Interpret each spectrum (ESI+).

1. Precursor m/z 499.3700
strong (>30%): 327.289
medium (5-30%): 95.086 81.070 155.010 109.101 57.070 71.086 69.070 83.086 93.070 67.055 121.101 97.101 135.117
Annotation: By mass alone: 109.101 C8H13+, 97.101 C7H13+, 95.086 C7H11+, 93.070 C7H9+, 83.086 C6H11+, 81.070 C6H9+, 71.086 C5H11+, 69.070 C5H9+, 67.055 C5H7+, 57.070 C4H9+. Eluted at 5.2 min.

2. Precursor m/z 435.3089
strong (>30%): 179.037 95.086 [C7H11+] 81.070 [C6H9+] 93.070 [C7H9+] 135.117 196.064 107.086 [C8H11+] 109.101 [C8H13+] 121.101 133.101 67.055 [C5H7+] 69.070 [C5H9+] 417.299 [C26H41O4+ (loss of H2O)] 119.086 [C9H11+]
Annotation: Best ion formula, uncertain: C26H43O5+. Eluted at 5.3 min.

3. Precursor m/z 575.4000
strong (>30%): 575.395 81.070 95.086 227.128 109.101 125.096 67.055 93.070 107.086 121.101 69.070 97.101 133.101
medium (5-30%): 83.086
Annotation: By mass alone: 109.101 C8H13+, 107.086 C8H11+, 97.101 C7H13+, 95.086 C7H11+, 93.070 C7H9+, 83.086 C6H11+, 81.070 C6H9+, 69.070 C5H9+, 67.055 C5H7+. Eluted at 5.2 min.

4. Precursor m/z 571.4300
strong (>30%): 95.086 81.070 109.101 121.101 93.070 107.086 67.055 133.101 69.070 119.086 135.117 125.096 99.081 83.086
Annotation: By mass alone: 119.086 C9H11+, 109.101 C8H13+, 107.086 C8H11+, 95.086 C7H11+, 93.070 C7H9+, 83.086 C6H11+, 81.070 C6H9+, 69.070 C5H9+, 67.055 C5H7+. Formula candidates: C31H59N2O7+ (100% of fragment height). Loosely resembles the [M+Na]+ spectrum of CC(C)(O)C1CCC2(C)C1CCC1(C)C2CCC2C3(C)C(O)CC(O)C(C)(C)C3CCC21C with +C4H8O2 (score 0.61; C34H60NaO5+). Eluted at 5.2 min.

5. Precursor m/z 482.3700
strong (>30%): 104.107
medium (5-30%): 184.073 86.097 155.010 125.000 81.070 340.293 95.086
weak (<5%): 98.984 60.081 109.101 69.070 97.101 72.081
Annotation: By mass alone: 104.107 C5H14NO+, 95.086 C7H11+, 86.097 C5H12N+, 81.070 C6H9+. Eluted at 5.2 min.

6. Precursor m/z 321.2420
strong (>30%): 321.243 [precursor] 179.143 [C12H19O+] 151.112 [C10H15O+]
medium (5-30%): 95.086 [C7H11+] 81.070 [C6H9+] 62.061 109.101 [C8H13+] 303.233 121.101 69.070 [C5H9+] 107.086 [C8H11+] 67.055 [C5H7+] 93.070 [C7H9+] 133.101
Annotation: C18H34NaO3+; most likely C18H34O3 as [M+Na]+. No structure assigned. This ion alone may not settle the call. Eluted at 5.3 min.

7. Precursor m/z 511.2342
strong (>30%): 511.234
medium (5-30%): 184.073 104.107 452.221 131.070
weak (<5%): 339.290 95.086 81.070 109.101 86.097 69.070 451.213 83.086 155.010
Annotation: Neutral losses: C2H4O2 to 451.213. By mass alone: 109.101 C8H13+, 104.107 C5H14NO+, 95.086 C7H11+, 86.097 C5H12N+, 83.086 C6H11+, 81.070 C6H9+, 69.070 C5H9+. Formula candidates: C30H31N4O4+ (90% of fragment height). Eluted at 5.3 min.

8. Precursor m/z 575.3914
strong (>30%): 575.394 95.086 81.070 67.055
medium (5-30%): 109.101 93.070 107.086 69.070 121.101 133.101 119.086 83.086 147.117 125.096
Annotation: By mass alone: 147.117 C11H15+, 119.086 C9H11+, 109.101 C8H13+, 107.086 C8H11+, 95.086 C7H11+, 93.070 C7H9+, 83.086 C6H11+, 81.070 C6H9+, 69.070 C5H9+, 67.055 C5H7+. Formula candidates: C34H55O7+ (96% of fragment height). Eluted at 5.4 min.

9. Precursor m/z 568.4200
strong (>30%): 81.070 [C6H9+] 95.086 [C7H11+] 93.070 [C7H9+] 107.086 [C8H11+] 121.101 109.101 [C8H13+] 67.055 [C5H7+] 145.101 [C11H13+] 133.101 119.086 [C9H11+] 69.070 [C5H9+] 135.117 131.086 [C10H11+] 247.169 [C16H23O2+]
Annotation: Best ion formula, uncertain: C32H58NO7+. Eluted at 5.2 min.

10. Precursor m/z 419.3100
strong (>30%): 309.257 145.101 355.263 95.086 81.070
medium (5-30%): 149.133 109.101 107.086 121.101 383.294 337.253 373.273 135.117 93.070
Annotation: By mass alone: 149.133 C11H17+, 145.101 C11H13+, 109.101 C8H13+, 107.086 C8H11+, 95.086 C7H11+, 93.070 C7H9+, 81.070 C6H9+. Eluted at 5.4 min.

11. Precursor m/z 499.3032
strong (>30%): 327.289 [C20H39O3+]
medium (5-30%): 95.086 [C7H11+] 57.070 [C4H9+] 81.070 [C6H9+] 155.011 [C3H8O5P+] 71.086 [C5H11+] 109.101 [C8H13+] 97.101 [C7H13+] 83.086 [C6H11+] 67.055 [C5H7+] 69.070 [C5H9+] 98.984 [H4O4P+] 85.101 [C6H13+] 93.070 [C7H9+]
Annotation: A weak lead: LPG 17:0, C23H47O9P, [M+H]+. Eluted at 5.3 min.

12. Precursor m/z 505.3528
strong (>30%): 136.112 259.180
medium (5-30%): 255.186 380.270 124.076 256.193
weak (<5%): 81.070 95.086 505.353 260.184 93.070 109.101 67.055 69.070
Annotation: By mass alone: 136.112 C9H14N+. Formula candidates: C31H45N4O2+ (94% of fragment height). Eluted at 5.3 min.

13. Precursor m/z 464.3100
strong (>30%): 292.299 [C20H38N+] 310.310 [C20H40NO+] 81.070 [C6H9+] 69.070 [C5H9+]
medium (5-30%): 95.086 [C7H11+] 464.312 [precursor] 446.301 [C23H45NO5P+ (loss of H2O)] 93.070 [C7H9+] 109.101 [C8H13+] 67.055 [C5H7+] 107.086 [C8H11+] 139.112 [C9H15O+] 121.101 135.117
Annotation: A weak lead: LPE O-18:2, C23H46NO6P, [M+H]+. A better scan would help confirm this. Eluted at 5.2 min.

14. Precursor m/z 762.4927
strong (>30%): 313.273 [C19H37O3+]
medium (5-30%): 62.061 [C2H8NO+] 227.128 [C12H19O4+] 125.096 [C8H13O+] 436.283 [C21H43NO6P+] 454.293 [C21H45NO7P+] 189.112 [C9H17O4+] 293.211 [C18H29O3+] 97.101 [C7H13+] 109.101 [C8H13+] 95.086 [C7H11+] 81.070 [C6H9+] 245.138 [C12H21O5+] 67.055 [C5H7+]
Annotation: C39H73NO11P+; most likely C39H72NO11P as [M+H]+. No structure assigned. Eluted at 5.1 min.

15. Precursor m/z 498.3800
strong (>30%): 95.086 [C7H11+] 81.070 [C6H9+] 93.070 [C7H9+] 109.101 [C8H13+] 107.086 [C8H11+] 121.101 67.055 [C5H7+] 69.070 [C5H9+] 135.117 83.086 [C6H11+] 97.101 [C7H13+] 125.096 [C8H13O+] 133.101 119.086 [C9H11+]
Annotation: C28H52NO6+; most likely C28H48O6 as [M+NH4]+. No structure assigned. Eluted at 5.3 min.

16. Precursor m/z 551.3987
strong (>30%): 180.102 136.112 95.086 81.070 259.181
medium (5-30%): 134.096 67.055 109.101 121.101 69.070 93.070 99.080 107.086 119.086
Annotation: By mass alone: 136.112 C9H14N+, 134.096 C9H12N+, 119.086 C9H11+, 109.101 C8H13+, 107.086 C8H11+, 95.086 C7H11+, 93.070 C7H9+, 81.070 C6H9+, 69.070 C5H9+, 67.055 C5H7+. Eluted at 5.1 min.

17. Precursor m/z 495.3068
strong (>30%): 155.010 [C3H8O5P+] 98.984 [H4O4P+]
medium (5-30%): 173.021 [C3H10O6P+] 95.086 [C7H11+] 229.047 [C6H14O7P+] 81.070 [C6H9+] 109.101 [C8H13+] 69.070 [C5H9+] 67.055 [C5H7+] 97.101 [C7H13+] 83.086 [C6H11+]
weak (<5%): 123.117 93.070 57.034
Annotation: C24H48O8P+; most likely C24H47O8P as [M+H]+. No structure assigned. Eluted at 5.3 min.

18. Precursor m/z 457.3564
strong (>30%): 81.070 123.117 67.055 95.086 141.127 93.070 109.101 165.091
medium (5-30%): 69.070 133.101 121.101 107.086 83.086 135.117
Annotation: By mass alone: 123.117 C9H15+, 109.101 C8H13+, 107.086 C8H11+, 95.086 C7H11+, 93.070 C7H9+, 83.086 C6H11+, 81.070 C6H9+, 69.070 C5H9+, 67.055 C5H7+. Eluted at 5.2 min.

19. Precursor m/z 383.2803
strong (>30%): 181.122 [C11H17O2+] 137.060 [C8H9O2+] 111.044 [C6H7O2+] 349.274 125.060 [C7H9O2+] 179.143 [C12H19O+] 277.180 95.086 [C7H11+] 135.117 81.070 [C6H9+] 153.127 [C10H17O+] 107.086 [C8H11+] 383.283 [precursor]
medium (5-30%): 163.112 [C11H15O+]
Annotation: C22H39O5+; most likely C22H38O5 as [M+H]+. No structure assigned. Eluted at 5.3 min.

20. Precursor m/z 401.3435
strong (>30%): 401.342 [precursor] 95.086 [C7H11+] 383.333 [C27H43O+ (loss of H2O)] 365.321 [C27H41+ (loss of 2 H2O)]
medium (5-30%): 81.070 [C6H9+] 109.101 [C8H13+] 107.086 [C8H11+] 121.101 69.070 [C5H9+] 147.117 [C11H15+] 92.071 105.070 [C8H9+] 255.211 [C19H27+] 145.101 [C11H13+]
Annotation: C27H45O2+; most likely C27H44O2 as [M+H]+. No structure assigned. Eluted at 5.3 min.
Possible structures for C27H44O2 [M+H]+ (probability): cholesta-5,7-dien-3beta,25-diol, CC(CCCC(C)(C)O)C1CCC2C3=CC=C4CC(O)CCC4(C)C3CCC21C: 0.10; Colestolone, CC(C)CCCC(C)C1CC(=O)C2=C3CCC4CC(O)CCC4(C)C3CCC21C: 0.06; CC(C)CC=CC(CO)C1CCC2C3CC=C4CC(O)CCC4(C)C3CCC12C: 0.06; Calcidiol, C=C1CCC(O)CC1=CC=C1CCCC2(C)C1CCC2C(C)CCCC(C)(C)O: 0.04; alfacalcidol, C=C1C(=CC=C2CCCC3(C)C2CCC3C(C)CCCC(C)C)CC(O)CC1O: 0.04; other: 0.70

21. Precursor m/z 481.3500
strong (>30%): 327.289 [C20H39O3+] 58.066 155.010 95.086 [C7H11+] 81.070 [C6H9+]
medium (5-30%): 109.101 [C8H13+] 71.086 [C5H11+] 57.070 [C4H9+] 98.984 67.055 [C5H7+] 93.070 [C7H9+] 104.107 121.101 107.086 [C8H11+]
Annotation: Best ion formula, uncertain: C28H49O6+. A better scan would help confirm this. Eluted at 5.3 min.

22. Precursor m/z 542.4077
strong (>30%): 95.086 [C7H11+] 81.070 [C6H9+] 109.101 [C8H13+] 107.086 [C8H11+] 93.070 [C7H9+] 121.101 67.055 [C5H7+] 69.070 [C5H9+] 125.096 [C8H13O+] 133.101 119.086 [C9H11+] 135.117 83.086 [C6H11+] 99.080 [C6H11O+]
Annotation: C30H56NO7+; most likely C30H52O7 as [M+NH4]+. No structure assigned. Eluted at 5.3 min.
Possible structures for C30H52O7 [M+NH4]+ (probability): Cubensic acid, CCC(C)CC(C=C(C)C(O)C(C)C=CC(O)C(C)C=CC(O)C(C)C=C(C)C(O)C(C)C(=O)O)CO: 0.12; C=CC(C=C(O)C(O)C(C)C=CC(O)C(C)CCC(O)C(C)C=C(C)C(O)C(C)C(=O)O)CC(C)CC: 0.12; other: 0.76

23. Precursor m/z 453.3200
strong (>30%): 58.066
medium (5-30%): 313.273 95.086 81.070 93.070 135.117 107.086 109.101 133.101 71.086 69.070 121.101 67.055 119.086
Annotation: By mass alone: 119.086 C9H11+, 109.101 C8H13+, 107.086 C8H11+, 95.086 C7H11+, 93.070 C7H9+, 81.070 C6H9+, 71.086 C5H11+, 69.070 C5H9+, 67.055 C5H7+, 58.066 C3H8N+. Eluted at 5.2 min.

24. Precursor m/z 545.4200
strong (>30%): 95.086 [C7H11+] 253.134 81.070 [C6H9+] 121.101 107.086 [C8H11+] 69.070 [C5H9+] 93.070 [C7H9+] 109.101 [C8H13+] 67.055 [C5H7+] 180.102 133.101 257.165 135.117 83.086 [C6H11+]
Annotation: Best ion formula, uncertain: C34H57O5+. Eluted at 5.4 min.

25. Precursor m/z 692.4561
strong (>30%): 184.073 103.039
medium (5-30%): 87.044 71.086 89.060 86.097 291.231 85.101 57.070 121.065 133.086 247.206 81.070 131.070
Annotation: By mass alone: 103.039 C4H7O3+, 89.060 C4H9O2+, 87.044 C4H7O2+, 86.097 C5H12N+, 85.101 C6H13+, 81.070 C6H9+, 71.086 C5H11+, 57.070 C4H9+. Eluted at 5.4 min.

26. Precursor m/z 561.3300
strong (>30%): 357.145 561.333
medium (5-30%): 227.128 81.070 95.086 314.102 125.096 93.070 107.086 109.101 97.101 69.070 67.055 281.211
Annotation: By mass alone: 109.101 C8H13+, 107.086 C8H11+, 97.101 C7H13+, 95.086 C7H11+, 93.070 C7H9+, 81.070 C6H9+, 69.070 C5H9+, 67.055 C5H7+. Eluted at 5.2 min.

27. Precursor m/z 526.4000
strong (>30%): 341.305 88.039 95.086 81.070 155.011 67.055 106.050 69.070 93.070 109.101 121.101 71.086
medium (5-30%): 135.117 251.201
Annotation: By mass alone: 109.101 C8H13+, 106.050 C3H8NO3+, 95.086 C7H11+, 93.070 C7H9+, 88.039 C3H6NO2+, 81.070 C6H9+, 71.086 C5H11+, 69.070 C5H9+, 67.055 C5H7+. Eluted at 5.3 min.

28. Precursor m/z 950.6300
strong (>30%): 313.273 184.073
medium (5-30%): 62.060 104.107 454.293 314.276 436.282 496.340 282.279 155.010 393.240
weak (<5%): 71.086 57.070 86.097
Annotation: By mass alone: 104.107 C5H14NO+, 62.060 C2H8NO+. Eluted at 5.1 min.

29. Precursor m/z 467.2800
strong (>30%): 313.273 [C19H37O3+] 155.010 [C3H8O5P+]
medium (5-30%): 57.070 [C4H9+] 71.086 [C5H11+] 95.086 [C7H11+] 98.984 [H4O4P+] 85.101 [C6H13+] 58.066 81.070 [C6H9+] 109.101 [C8H13+] 83.086 [C6H11+] 449.266 [C22H42O7P+ (loss of H2O)] 314.277 69.070 [C5H9+]
Annotation: Best ion formula, uncertain: C22H44O8P+. Eluted at 5.1 min.

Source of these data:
Source: Homo sapiens
Mass spectrometer: Q Exactive
Study design: Metabolomics of human urine, feces and swabs of skin, oral, nasal, anal and vaginal sites from women living along an urbanization gradient, from jungle villages to the city. The design compares rural and urban living within each body site.
Clinical group: healthy
Extract: ethanol-water (9:1)
Method: C18 positive ESI, Q Exactive
Material: feces
Dataset: Amerindians UrbanizationGradient
